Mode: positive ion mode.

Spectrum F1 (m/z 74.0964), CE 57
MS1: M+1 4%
74.096 (100, precursor), 57.070 (7, C4H9+), 56.050 (2), 57.034 (1)
Annotation: Composition C4H12N+; not identified further. Likely class: Organonitrogen compounds. May be an in-source fragment. Eluted at 225 s.

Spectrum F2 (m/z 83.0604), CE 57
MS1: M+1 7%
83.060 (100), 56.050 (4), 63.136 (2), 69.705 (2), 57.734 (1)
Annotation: Composition C4H7N2+; not identified further. This scan alone may not settle the call. Eluted at 226 s.

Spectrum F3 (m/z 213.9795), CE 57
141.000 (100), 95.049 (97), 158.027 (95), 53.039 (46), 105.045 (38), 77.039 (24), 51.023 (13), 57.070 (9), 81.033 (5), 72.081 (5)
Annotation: Low-mass fragments fit 51.023 C4H3+. Formula: undetermined. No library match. The spectrum may be mixed. Eluted at 224 s.

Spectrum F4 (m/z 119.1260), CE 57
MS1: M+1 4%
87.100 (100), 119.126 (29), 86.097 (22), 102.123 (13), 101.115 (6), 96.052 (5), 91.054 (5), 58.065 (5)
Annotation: Composition C6H16NO+; not identified further. What was isolated is the M+1 isotope of that ion. Eluted at 220 s.

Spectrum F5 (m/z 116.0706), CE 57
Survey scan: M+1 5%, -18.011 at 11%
116.071 (100, precursor), 70.065 (56, C4H8N+), 72.044 (31, C3H6NO+), 74.097 (23), 60.045 (12, C2H6NO+), 88.076 (5, C4H10NO+), 74.101 (5), 58.065 (4, C3H8N+)
Annotation: [M+H]+ of C5H9NO2; a weak lead is Proline, O=C(O)C1CCCN1 or something close to it. Likely class: Carboxylic acids and derivatives. Eluted at 227 s.
Ranked candidates for C5H9NO2 [M+H]+: Proline, O=C(O)C1CCCN1: 0.37; other: 0.63

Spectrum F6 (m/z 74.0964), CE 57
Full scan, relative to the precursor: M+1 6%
74.096 (100, precursor), 57.070 (7, C4H9+), 56.050 (1), 66.977 (1)
Annotation: Composition C4H12N+; not identified further. May be an in-source fragment. Eluted at 229 s.

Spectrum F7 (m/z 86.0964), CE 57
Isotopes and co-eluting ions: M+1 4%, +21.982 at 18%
86.096 (100, precursor), 58.065 (27, C3H8N+), 69.070 (6, C5H9+), 70.012 (3)
Annotation: Likely formula C5H11N ([M+H]+, ion C5H12N+). Eluted at 225 s.

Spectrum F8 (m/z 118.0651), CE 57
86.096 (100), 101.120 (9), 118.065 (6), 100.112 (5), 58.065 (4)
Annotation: Composition C8H8N+; not identified further. This scan alone may not settle the call. Some main peaks are unassigned, so the spectrum may be mixed. The spectrum may be mixed. Eluted at 224 s.

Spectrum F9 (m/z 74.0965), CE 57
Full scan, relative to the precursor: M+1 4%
74.096 (100, precursor), 57.070 (6, C4H9+), 56.050 (2)
Annotation: Composition C4H12N+; not identified further. Likely class: Organonitrogen compounds. May be an in-source fragment. Eluted at 221 s.

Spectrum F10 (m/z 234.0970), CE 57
73.028 (100, C3H5O2+), 84.044 (66, C4H6NO+), 85.048 (52), 188.092 (30, C8H14NO4+), 131.036 (29, C8H5NO+•), 170.064 (28), 58.995 (25), 234.097 (23, precursor), 216.051 (23), 130.032 (17), 115.041 (15, C8H5N+•), 113.025 (14), 112.021 (12), 86.006 (10), 114.038 (10), 141.020 (10), 76.039 (9, C2H6NO2+), 206.067 (8, C7H12NO6+), 59.999 (7), 85.011 (6), 56.050 (6, C3H6N+), 188.057 (6), 86.014 (6), 169.061 (5), 102.037 (5), 87.009 (5), 144.030 (5), 116.016 (4)
Annotation: Ion formula probably C9H16NO6+. The spectrum may be mixed. Eluted at 228 s.

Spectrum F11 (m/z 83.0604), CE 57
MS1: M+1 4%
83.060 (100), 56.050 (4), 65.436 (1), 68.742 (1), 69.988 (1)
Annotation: Composition C4H7N2+; not identified further. This scan alone may not settle the call. Eluted at 230 s.

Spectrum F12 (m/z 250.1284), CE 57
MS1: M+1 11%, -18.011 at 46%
126.055 (100, C6H8NO2+), 84.044 (86, C4H6NO+), 204.087 (54, C8H14NO5+), 144.065 (26, C6H10NO3+), 186.076 (22, C8H12NO4+), 96.044 (20, C5H6NO+), 138.055 (17, C7H8NO2+), 56.050 (9, C3H6N+), 124.941 (9), 98.059 (8, C5H8NO+), 53.073 (7), 70.065 (7, C4H8N+), 203.158 (6)
Annotation: Tentatively CCOC1OC(CO)C(O)C(O)C1NC(C)=O (C10H19NO6, [M+H]+). Likely class: Organooxygen compounds. Eluted at 218 s.
Ranked candidates for C10H19NO6 [M+H]+: CCOC1OC(CO)C(O)C(O)C1NC(C)=O: 0.70; other: 0.30

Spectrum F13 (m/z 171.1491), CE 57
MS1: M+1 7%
171.149 (100, precursor), 72.044 (89, C3H6NO+), 89.071 (62, C3H9N2O+), 153.074 (56), 55.055 (29, C4H7+), 135.064 (24), 83.085 (17, C6H11+), 80.057 (4)
Annotation: Likely formula C9H18N2O ([M+H]+, ion C9H19N2O+). Eluted at 223 s.
Ranked candidates for C9H18N2O [M+H]+: 3-Cyclohexyl-1,1-dimethylurea, CN(C)C(=O)NC1CCCCC1: 0.24; other: 0.76

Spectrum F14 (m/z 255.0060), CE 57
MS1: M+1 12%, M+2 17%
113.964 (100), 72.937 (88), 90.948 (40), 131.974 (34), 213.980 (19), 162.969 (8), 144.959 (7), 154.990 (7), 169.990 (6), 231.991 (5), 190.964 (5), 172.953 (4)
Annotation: Reads as inorganic or metal-containing ion. Eluted at 227 s.

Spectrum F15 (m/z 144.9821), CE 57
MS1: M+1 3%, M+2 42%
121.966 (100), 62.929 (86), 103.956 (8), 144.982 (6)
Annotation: Reads as inorganic or metal-containing ion. Eluted at 229 s.

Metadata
Sample origin: Homo sapiens
MS platform: Thermo Q Exactive HF hybrid Orbitrap
Study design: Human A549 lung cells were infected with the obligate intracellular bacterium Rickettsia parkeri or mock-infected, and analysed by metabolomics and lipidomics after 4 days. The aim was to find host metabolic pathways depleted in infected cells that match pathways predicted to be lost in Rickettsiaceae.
Time: 4 days
Strain: A549
Treatment: mock infection (DMEM only)
Material: A549 cells
Sample: genotype: Human
Study: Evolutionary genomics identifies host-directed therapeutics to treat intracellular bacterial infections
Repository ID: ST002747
